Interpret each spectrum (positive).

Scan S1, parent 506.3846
81.0701/19 <C6H9+>,86.0967/82 <C5H12N+>,95.0856/22 <C7H11+>,109.1013/25 <C8H13+>,121.1014/22 <C9H13+>,132.1019/100 <C6H14NO2+>,135.0805/18 <C9H11O+>,135.1165/19 <C10H15+>,147.1170/17 <C11H15+>,151.0753/19 <C9H11O2+>,321.2581/24,339.2680/38,470.3635/77 <C30H48NO3+ loss of 2 H2O>,471.3667/27
Interpretation: [M+H]+ of C30H51NO5; probably leucinodeoxycholic acid, CC(C)CC(NC(=O)CCC(C)C1CCC2C3CCC4CC(O)CCC4(C)C3CC(O)C12C)C(=O)O or a near isomer. Class: Steroids and steroid derivatives. RT 5.1 min.
Structure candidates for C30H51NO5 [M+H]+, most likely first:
  leucinodeoxycholic acid, CC(C)CC(NC(=O)CCC(C)C1CCC2C3CCC4CC(O)CCC4(C)C3CC(O)C12C)C(=O)O (0.71)
  Ile-DCA, CCC(C)C(NC(=O)CCC(C)C1CCC2C3CCC4CC(O)CCC4(C)C3CC(O)C12C)C(=O)O (0.03)
  something else (0.26)

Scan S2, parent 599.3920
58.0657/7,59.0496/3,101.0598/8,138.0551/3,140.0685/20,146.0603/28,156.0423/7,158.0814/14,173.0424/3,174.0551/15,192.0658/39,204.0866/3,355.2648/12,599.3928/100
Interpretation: Best ion formula, uncertain: C36H55O7+. This scan alone may not settle the call. Much of the strong signal is not assigned to this ion. RT 5.0 min.

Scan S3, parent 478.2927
62.0605/6 <C2H8NO+>,67.0546/3,69.0703/3,81.0701/4 <C6H9+>,83.0857/2,93.0700/2,95.0856/4,98.0600/2,109.1014/2,149.0962/2,306.2787/100 <C20H36NO+>,307.2820/24,337.2736/13 <C21H37O3+>,338.2767/3
Interpretation: [M+H]+ of C23H44NO7P; a weak lead is GP-NAE 18:2, CCCCCC=CCC=CCCCCCCCC(=O)NCCOP(=O)(O)OCC(O)CO or something close to it. Class: Glycerophospholipids. RT 5.0 min.
Structure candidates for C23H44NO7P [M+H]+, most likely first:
  GP-NAE 18:2, CCCCCC=CCC=CCCCCCCCC(=O)NCCOP(=O)(O)OCC(O)CO (0.57)
  something else (0.43)

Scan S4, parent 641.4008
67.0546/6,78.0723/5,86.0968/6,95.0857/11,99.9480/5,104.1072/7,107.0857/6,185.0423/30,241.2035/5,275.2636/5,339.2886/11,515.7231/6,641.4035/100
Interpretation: Small ions: 107.0857 C8H11+, 104.1072 C5H14NO+, 95.0857 C7H11+, 86.0968 C5H12N+, 67.0546 C5H7+. Often a marker: 104.1072 (choline), 86.0968 (leucine or isoleucine immonium); isomers are possible. Formula: undetermined. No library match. RT 5.1 min.

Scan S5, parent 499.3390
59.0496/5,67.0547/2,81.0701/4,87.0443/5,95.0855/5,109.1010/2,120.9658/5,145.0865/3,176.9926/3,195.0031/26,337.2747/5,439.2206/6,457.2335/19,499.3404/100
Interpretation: C29H48NaO5+; most likely C29H48O5 as [M+Na]+. No structure assigned. RT 5.0 min.

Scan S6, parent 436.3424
60.0561/17,70.0655/64,81.0699/19 <C6H9+>,95.0855/25 <C7H11+>,107.0857/18 <C8H11+>,109.1013/19 <C8H13+>,112.0870/27,115.0866/22,116.0708/48,158.0926/100,175.1192/51,378.2986/23 <C23H40NO3+ loss of C3H6O>,420.3225/17 <C26H44O4+•>,436.3362/20
Interpretation: The ion is C26H46NO4+. This scan alone may not settle the call. RT 5.0 min.

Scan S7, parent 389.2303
81.0701/54 <C6H9+>,93.0701/34 <C7H9+>,95.0856/64 <C7H11+>,107.0858/31 <C8H11+>,109.1013/47 <C8H13+>,121.1013/27 <C9H13+>,123.1170/39 <C9H15+>,133.1015/27 <C10H13+>,147.1170/26 <C11H15+>,151.1121/36 <C10H15O+>,167.0704/85 <C9H11O3+>,187.1488/28 <C14H19+>,211.0790/100,223.1699/27 <C14H23O2+>
Interpretation: The ion is C23H33O5+. RT 5.1 min.

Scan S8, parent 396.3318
57.0704/33 <C4H9+>,71.0859/43 <C5H11+>,81.0701/11 <C6H9+>,83.0857/15 <C6H11+>,85.1014/52 <C6H13+>,89.0599/100 <C4H9O2+>,95.0857/12 <C7H11+>,121.1011/8 <C9H13+>,133.0860/65 <C6H13O3+>,151.0968/9 <C6H15O4+>,177.1124/11 <C8H17O4+>,239.1493/32 <C10H23O6+>,379.3093/73,380.3083/8
Interpretation: [M+NH4]+ of C20H42O6; a weak lead is 2-[2-[2-[2-(2-decoxyethoxy)ethoxy]ethoxy]ethoxy]ethanol, CCCCCCCCCCOCCOCCOCCOCCOCCO or something close to it. Class: Organooxygen compounds. RT 5.1 min.
Structure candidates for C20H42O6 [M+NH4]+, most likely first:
  2-[2-[2-[2-(2-decoxyethoxy)ethoxy]ethoxy]ethoxy]ethanol, CCCCCCCCCCOCCOCCOCCOCCOCCO (0.47)
  CCCCC(C)CCCCOCCOCCOCCOCCOCCO (0.06)
  CCCCCCC(C)CCOCCOCCOCCOCCOCCO (0.05)
  CC(C)CCCCCCCOCCOCCOCCOCCOCCO (0.04)
  CCCCCC(C)CCCOCCOCCOCCOCCOCCO (0.04)
  something else (0.34)

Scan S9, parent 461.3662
81.0702/29 <C6H9+>,95.0857/42 <C7H11+>,107.0857/30 <C8H11+>,109.1015/34 <C8H13+>,119.0857/34 <C9H11+>,121.1013/30 <C9H13+>,133.1013/22 <C10H13+>,135.1170/36 <C10H15+>,147.1170/19 <C11H15+>,151.0756/100 <C9H11O2+>,175.1485/22 <C13H19+>,177.1639/37 <C13H21+>,189.1644/20 <C14H21+>,191.1069/42 <C12H15O2+>
Interpretation: C29H49O4+; most likely C29H48O4 as [M+H]+. No structure assigned. RT 5.1 min.

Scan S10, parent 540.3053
81.0702/4 <C6H9+>,86.0966/17 <C5H12N+>,95.0857/3,104.1071/100 <C5H14NO+>,105.1104/3,146.9819/17 <C2H5NaO4P+>,148.0483/21,149.0435/4,335.2590/3,415.2834/9,416.2864/4,481.2337/24 <C23H39NaO7P+ loss of C3H9N>,482.2354/7,540.3048/4 <C26H48NNaO7P+ precursor>
Interpretation: C26H48NNaO7P+; most likely C26H48NO7P as [M+Na]+. No structure assigned. Class: Glycerophospholipids. RT 4.9 min.

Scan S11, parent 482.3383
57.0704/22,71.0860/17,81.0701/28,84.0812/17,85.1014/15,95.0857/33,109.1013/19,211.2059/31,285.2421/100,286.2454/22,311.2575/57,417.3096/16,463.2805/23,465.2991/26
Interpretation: Small ions: 109.1013 C8H13+, 95.0857 C7H11+, 85.1014 C6H13+, 84.0812 C5H10N+, 81.0701 C6H9+, 71.0860 C5H11+, 57.0704 C4H9+. Often a marker: 84.0812 (lysine or pipecolate immonium); isomers are possible. Ranked ion formulas (unconfirmed): C29H44N3O3+ (90% of fragment height). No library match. RT 5.1 min.

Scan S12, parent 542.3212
60.0813/1,67.0547/1,69.0702/1,81.0702/2,86.0966/16 <C5H12N+>,95.0855/1,104.1071/100 <C5H14NO+>,105.1104/4,146.9819/16 <C2H5NaO4P+>,166.0862/1,337.2739/3,483.2485/25 <C23H41NaO7P+ loss of C3H9N>,484.2517/7,542.3218/7 <C26H50NNaO7P+ precursor>
Interpretation: C26H50NNaO7P+; most likely C26H50NO7P as [M+Na]+. No structure assigned. Class: Glycerophospholipids. RT 5.1 min.

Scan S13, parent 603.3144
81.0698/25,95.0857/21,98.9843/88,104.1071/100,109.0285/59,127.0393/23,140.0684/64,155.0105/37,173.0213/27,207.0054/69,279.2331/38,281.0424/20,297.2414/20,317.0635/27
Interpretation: Small ions: 127.0393 C6H7O3+, 104.1071 C5H14NO+, 95.0857 C7H11+, 81.0698 C6H9+. Often a marker: 104.1071 (choline); isomers are possible. Formula: undetermined. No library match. RT 5.1 min.

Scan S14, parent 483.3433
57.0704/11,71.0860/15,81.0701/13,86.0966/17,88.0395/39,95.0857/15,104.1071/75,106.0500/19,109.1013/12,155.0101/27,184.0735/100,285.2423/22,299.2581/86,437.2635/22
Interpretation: Small ions: 109.1013 C8H13+, 106.0500 C3H8NO3+, 104.1071 C5H14NO+, 95.0857 C7H11+, 88.0395 C3H6NO2+, 86.0966 C5H12N+, 81.0701 C6H9+, 71.0860 C5H11+, 57.0704 C4H9+. Often a marker: 104.1071 (choline); isomers are possible. Formula: undetermined. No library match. RT 5.0 min.

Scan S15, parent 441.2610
57.0340/6 <C3H5O+>,57.0704/6 <C4H9+>,69.0703/7 <C5H9+>,71.0859/5 <C5H11+>,81.0702/5 <C6H9+>,83.0858/7 <C6H11+>,95.0856/8 <C7H11+>,97.1013/8 <C7H13+>,98.9843/38 <H4O4P+>,109.1013/6 <C8H13+>,151.0755/6 <C9H11O2+>,155.0105/100 <C3H8O5P+>,173.0212/13 <C3H10O6P+>,229.0474/14 <C6H14O7P+>
Interpretation: Tentatively the lipid LPG O-14:1 (C20H41O8P, [M+H]+). RT 5.1 min.

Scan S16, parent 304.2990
57.0705/1,58.0657/16 <C3H8N+>,69.0703/1,81.0700/1,85.0650/1,91.0544/48 <C7H7+>,92.0576/3,93.0698/1,95.0856/1,109.1013/1,135.1170/1,212.2375/25 <C14H30N+ loss of C7H8>,213.2409/4,304.2996/100 <C21H38N+ precursor>
Interpretation: [M]+ of C21H38N; probably Benzododecinium, CCCCCCCCCCCC[N+](C)(C)Cc1ccccc1 or a near isomer. Class: Benzene and substituted derivatives. RT 5.2 min.
Structure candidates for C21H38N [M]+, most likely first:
  Benzododecinium, CCCCCCCCCCCC[N+](C)(C)Cc1ccccc1 (0.83)
  something else (0.17)

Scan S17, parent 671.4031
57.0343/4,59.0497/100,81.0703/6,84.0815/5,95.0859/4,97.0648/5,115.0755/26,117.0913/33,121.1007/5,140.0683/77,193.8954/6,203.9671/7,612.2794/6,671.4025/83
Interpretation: Small ions: 81.0703 C6H9+, 59.0497 C3H7O+. Formula: undetermined. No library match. RT 4.9 min.

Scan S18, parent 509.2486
67.0546/24 <C5H7+>,69.0703/19 <C5H9+>,81.0702/37 <C6H9+>,83.0857/17 <C6H11+>,93.0700/9 <C7H9+>,95.0858/34 <C7H11+>,107.0853/10 <C8H11+>,109.1012/27 <C8H13+>,135.1171/17 <C10H15+>,149.0965/33 <C10H13O+>,189.1271/9 <C13H17O+>,337.2737/100 <C19H38NaO3+>,338.2763/25,509.2484/86 <C21H43NaO10P+ precursor>
Interpretation: Best ion formula, uncertain: C21H43NaO10P+. Another ion of the same compound would help confirm this. RT 5.2 min.

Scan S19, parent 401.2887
81.0701/4 <C6H9+>,95.0857/4 <C7H11+>,109.1013/3 <C8H13+>,115.0367/28 <C3H8NaO3+>,121.1015/4 <C9H13+>,129.0700/3 <C10H9+>,131.0859/4 <C10H11+>,135.1169/3 <C10H15+>,151.0760/2 <C9H11O2+>,161.0965/2 <C11H13O+>,283.2629/2 <C18H35O2+>,296.2947/2,297.2967/8,401.2883/100 <C20H42NaO6+ precursor>
Interpretation: Best ion formula, uncertain: C20H42NaO6+. This scan alone may not settle the call. RT 5.1 min.

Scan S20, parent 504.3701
81.0701/13 <C6H9+>,86.0966/12,95.0856/15 <C7H11+>,104.1071/12,109.1013/12 <C8H13+>,145.0282/17 <C9H5O2+>,149.0963/17 <C10H13O+>,151.0753/11 <C9H11O2+>,177.0546/100 <C10H9O3+>,178.0580/13,189.1278/11 <C13H17O+>,191.1064/13 <C12H15O2+>,264.2685/50 <C18H34N+>,504.3727/11 <C30H50NO5+ precursor>
Interpretation: Best ion formula, uncertain: C30H50NO5+. Another ion of the same compound would help confirm this. RT 5.1 min.

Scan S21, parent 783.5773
81.0701/6 <C6H9+>,135.1169/7 <C10H15+>,161.1328/6 <C12H17+>,195.1381/6 <C12H19O2+>,215.1799/9 <C16H23+>,337.2527/13 <C24H33O+>,338.2557/6,339.2685/12 <C24H35O+>,355.2637/37 <C24H35O2+>,356.2671/16,357.2793/100 <C24H37O2+>,358.2826/21,373.2742/15 <C24H37O3+>,374.2775/8
Interpretation: [M+H]+ of C48H78O8; a weak lead is CC(CCC(=O)O)C1CCC2C3C(O)CC4CC(OC(=O)CCC(C)C5CCC6C7C(O)CC8CC(O)CCC8(C)C7CC(O)C56C)CCC4(C)C3CCC12C or something close to it. RT 5.0 min.
Structure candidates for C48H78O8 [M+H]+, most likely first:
  CC(CCC(=O)O)C1CCC2C3C(O)CC4CC(OC(=O)CCC(C)C5CCC6C7C(O)CC8CC(O)CCC8(C)C7CC(O)C56C)CCC4(C)C3CCC12C (0.38)
  CC(CCC(=O)OC1CCC2(C)C(C1)CC(O)C1C2CC(O)C2(C)C(C(C)CCC(=O)O)CCC12)C1CCC2C3CCC4CC(O)CCC4(C)C3CC(O)C12C (0.10)
  CC(CCC(=O)OC1CCC2(C)C(C1)CC(O)C1C2CC(O)C2(C)C(C(C)CCC(=O)O)CCC12)C1CCC2C3C(O)CC4CC(O)CCC4(C)C3CCC12C (0.07)
  something else (0.45)

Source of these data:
Source: Mus musculus
MS platform: Q Exactive
Preparation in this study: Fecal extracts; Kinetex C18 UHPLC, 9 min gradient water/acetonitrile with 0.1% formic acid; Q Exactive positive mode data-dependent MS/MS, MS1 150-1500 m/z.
Method: C18 UHPLC, Q Exactive, positive mode
Material: feces
Strain: C57BL/6N
Title: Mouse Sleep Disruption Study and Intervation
